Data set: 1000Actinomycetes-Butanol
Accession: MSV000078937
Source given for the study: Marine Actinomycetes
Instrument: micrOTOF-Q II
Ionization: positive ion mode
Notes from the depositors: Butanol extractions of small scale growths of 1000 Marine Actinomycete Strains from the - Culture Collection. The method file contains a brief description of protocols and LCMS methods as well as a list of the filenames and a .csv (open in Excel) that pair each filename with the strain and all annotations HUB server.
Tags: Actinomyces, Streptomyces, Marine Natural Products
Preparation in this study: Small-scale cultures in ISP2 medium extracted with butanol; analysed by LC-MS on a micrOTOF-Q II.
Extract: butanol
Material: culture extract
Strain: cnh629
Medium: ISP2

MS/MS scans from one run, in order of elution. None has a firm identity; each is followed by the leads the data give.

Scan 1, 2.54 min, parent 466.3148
Large [>33%]: m/z 319.244 [C24H31+] 337.253 [C24H33O+] 412.284 [C26H38NO3+ loss of 3 H2O]
Medium [8-33%]: m/z 227.153 338.258 413.284
Small [<8%]: m/z 213.165 [C16H21+] 281.218 309.250 430.290
ID: Tentatively glycocholic acid, CC(CCC(=O)NCC(=O)O)C1CCC2C3C(O)CC4CC(O)CCC4(C)C3CC(O)C12C (C26H43NO6, [M+H]+). Likely class: Steroids and steroid derivatives.
Chance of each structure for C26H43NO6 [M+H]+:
glycocholic acid, CC(CCC(=O)NCC(=O)O)C1CCC2C3C(O)CC4CC(O)CCC4(C)C3CC(O)C12C 0.54
CC(CCC(=O)NCC(=O)O)C1CCC2C3(O)CCC4CC(O)CCC4(C)C3CC(O)C12C 0.13
CC(CCC(=O)NCC(=O)O)C1CCC2C3CC(O)C4CC(O)CCC4(C)C3CC(O)C12C 0.03
not listed 0.30

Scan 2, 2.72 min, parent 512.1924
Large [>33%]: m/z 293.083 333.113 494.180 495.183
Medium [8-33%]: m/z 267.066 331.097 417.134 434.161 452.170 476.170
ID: Mass differences fit H2O to 494.180, 2 H2O to 476.170, C2H4O2 to 452.170. Candidate ion formulas, none certain: C25H31NNaO9+ (97% of fragment height); C31H30NO4S+ (94% of fragment height). If right, neutral C25H31NO9, [M+Na]+.

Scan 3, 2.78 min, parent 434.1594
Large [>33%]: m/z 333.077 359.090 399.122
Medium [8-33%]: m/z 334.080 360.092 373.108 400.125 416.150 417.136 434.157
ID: Mass differences fit H2O + NH3 to 399.122. Candidate ion formulas, none certain: C23H25NNaO6+ (84% of fragment height).

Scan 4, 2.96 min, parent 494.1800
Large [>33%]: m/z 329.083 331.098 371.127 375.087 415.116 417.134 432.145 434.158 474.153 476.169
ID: Reads as metal adduct ion.

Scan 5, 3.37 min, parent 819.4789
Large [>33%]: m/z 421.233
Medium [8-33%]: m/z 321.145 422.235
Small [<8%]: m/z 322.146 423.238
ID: Tentative composition C36H78NaO14P2+.

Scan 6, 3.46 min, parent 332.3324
Large [>33%]: m/z 240.269 [C16H34N+ loss of C7H8] 332.332 [C23H42N+ (precursor)]
Medium [8-33%]: m/z 241.273
ID: [M]+ of C23H42N: Benzyl-dimethyl-tetradecylammonium, CCCCCCCCCCCCCC[N+](C)(C)Cc1ccccc1, or an isomer much like it. Likely class: Benzene and substituted derivatives.
Chance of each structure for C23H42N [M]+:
Benzyl-dimethyl-tetradecylammonium, CCCCCCCCCCCCCC[N+](C)(C)Cc1ccccc1 0.97
not listed 0.03

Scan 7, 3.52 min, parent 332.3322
Large [>33%]: m/z 240.271 [C16H34N+ loss of C7H8] 332.333 [C23H42N+ (precursor)]
Small [<8%]: m/z 241.273
ID: [M]+ of C23H42N: Benzyl-dimethyl-tetradecylammonium, CCCCCCCCCCCCCC[N+](C)(C)Cc1ccccc1, or an isomer much like it. Likely class: Benzene and substituted derivatives.
Chance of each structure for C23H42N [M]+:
Benzyl-dimethyl-tetradecylammonium, CCCCCCCCCCCCCC[N+](C)(C)Cc1ccccc1 0.97
not listed 0.03

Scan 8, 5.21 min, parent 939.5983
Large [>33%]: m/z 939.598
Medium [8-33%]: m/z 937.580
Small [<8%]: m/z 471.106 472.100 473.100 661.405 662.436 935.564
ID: Tentative composition C49H89NaO13P+.

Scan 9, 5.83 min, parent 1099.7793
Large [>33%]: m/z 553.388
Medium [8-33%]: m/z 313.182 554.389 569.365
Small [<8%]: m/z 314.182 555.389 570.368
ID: Tentative composition C60H116KO10S2+. Another ion of the same compound would help confirm this. Much of the strong signal is not assigned to this ion.

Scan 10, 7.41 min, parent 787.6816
Large [>33%]: m/z 787.684 [C48H92NaO6+ (precursor)]
Medium [8-33%]: m/z 523.475
Small [<8%]: m/z 226.953 510.460 531.431 537.487 545.459 [C33H62NaO4+]
ID: C48H92NaO6+; most likely C48H92O6 as [M+Na]+. No structure assigned. Likely class: Glycerolipids.
